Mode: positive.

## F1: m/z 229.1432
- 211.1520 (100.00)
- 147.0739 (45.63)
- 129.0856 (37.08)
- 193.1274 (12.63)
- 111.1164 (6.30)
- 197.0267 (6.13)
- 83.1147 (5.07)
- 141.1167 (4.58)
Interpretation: Ion formula probably C12H21O4+. A better scan would help confirm this. Much of the strong signal is not assigned to this ion. RT = 18.7 min

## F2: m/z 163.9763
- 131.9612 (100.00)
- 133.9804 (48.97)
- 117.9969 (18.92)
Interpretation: Likely inorganic or metal-containing ion. A better scan would help confirm this. RT = 18.7 min

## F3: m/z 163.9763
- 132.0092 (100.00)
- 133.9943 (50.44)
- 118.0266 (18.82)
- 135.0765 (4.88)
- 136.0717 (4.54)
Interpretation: Likely inorganic or metal-containing ion. A better scan would help confirm this. RT = 18.7 min

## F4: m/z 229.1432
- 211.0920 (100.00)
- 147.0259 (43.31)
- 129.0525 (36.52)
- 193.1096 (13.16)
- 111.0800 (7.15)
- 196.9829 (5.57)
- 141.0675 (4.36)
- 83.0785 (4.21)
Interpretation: Ion formula probably C12H21O4+. A better scan would help confirm this. Much of the strong signal is not assigned to this ion. RT = 18.7 min

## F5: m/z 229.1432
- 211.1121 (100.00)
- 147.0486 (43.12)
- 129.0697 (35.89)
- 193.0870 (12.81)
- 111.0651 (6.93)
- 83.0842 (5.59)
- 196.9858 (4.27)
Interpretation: Ion formula probably C12H21O4+. A better scan would help confirm this. Much of the strong signal is not assigned to this ion. RT = 18.8 min

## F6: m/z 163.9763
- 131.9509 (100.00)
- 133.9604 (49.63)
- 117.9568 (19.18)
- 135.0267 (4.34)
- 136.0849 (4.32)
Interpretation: Likely inorganic or metal-containing ion. RT = 18.8 min

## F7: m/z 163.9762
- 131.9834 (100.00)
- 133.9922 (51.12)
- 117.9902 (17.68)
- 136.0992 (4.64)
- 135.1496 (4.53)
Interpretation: Likely inorganic or metal-containing ion. A better scan would help confirm this. RT = 18.8 min

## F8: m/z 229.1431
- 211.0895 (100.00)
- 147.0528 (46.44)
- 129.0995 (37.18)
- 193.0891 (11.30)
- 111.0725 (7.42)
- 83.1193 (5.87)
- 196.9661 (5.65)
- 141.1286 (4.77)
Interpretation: Composition C12H21O4+; not identified further. A better scan would help confirm this. Much of the strong signal is not assigned to this ion. RT = 18.8 min

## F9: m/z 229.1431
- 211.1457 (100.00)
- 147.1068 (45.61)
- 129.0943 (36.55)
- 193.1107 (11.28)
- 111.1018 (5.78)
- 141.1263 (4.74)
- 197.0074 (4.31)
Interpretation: Ion formula probably C12H21O4+. A better scan would help confirm this. Much of the strong signal is not assigned to this ion. RT = 18.8 min

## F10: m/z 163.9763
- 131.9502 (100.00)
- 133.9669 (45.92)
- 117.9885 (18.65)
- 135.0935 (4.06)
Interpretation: Likely inorganic or metal-containing ion. A better scan would help confirm this. RT = 18.8 min

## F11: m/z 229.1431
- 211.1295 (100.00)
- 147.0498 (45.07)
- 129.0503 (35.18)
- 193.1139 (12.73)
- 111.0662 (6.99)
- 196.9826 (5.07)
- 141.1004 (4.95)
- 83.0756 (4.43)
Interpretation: Ion formula probably C12H21O4+. A better scan would help confirm this. RT = 18.8 min

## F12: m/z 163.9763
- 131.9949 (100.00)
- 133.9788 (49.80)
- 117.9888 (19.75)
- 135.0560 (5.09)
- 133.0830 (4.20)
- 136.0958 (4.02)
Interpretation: Likely inorganic or metal-containing ion. A better scan would help confirm this. RT = 18.8 min

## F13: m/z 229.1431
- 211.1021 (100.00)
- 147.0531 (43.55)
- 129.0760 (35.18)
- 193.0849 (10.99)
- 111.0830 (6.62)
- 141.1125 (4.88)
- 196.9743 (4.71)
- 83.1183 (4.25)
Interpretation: Composition C12H21O4+; not identified further. A better scan would help confirm this. Much of the strong signal is not assigned to this ion. RT = 18.8 min

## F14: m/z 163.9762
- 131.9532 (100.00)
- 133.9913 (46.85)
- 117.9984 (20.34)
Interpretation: Likely inorganic or metal-containing ion. A better scan would help confirm this. RT = 18.8 min

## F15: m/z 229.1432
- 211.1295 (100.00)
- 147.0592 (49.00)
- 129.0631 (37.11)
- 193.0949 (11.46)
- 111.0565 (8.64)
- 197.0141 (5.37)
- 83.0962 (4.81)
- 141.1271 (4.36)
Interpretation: Ion formula probably C12H21O4+. A better scan would help confirm this. RT = 18.8 min

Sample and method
Instrument: LTQ Orbitrap Velos (Thermo Scientific)
Run type: pooled QC
Data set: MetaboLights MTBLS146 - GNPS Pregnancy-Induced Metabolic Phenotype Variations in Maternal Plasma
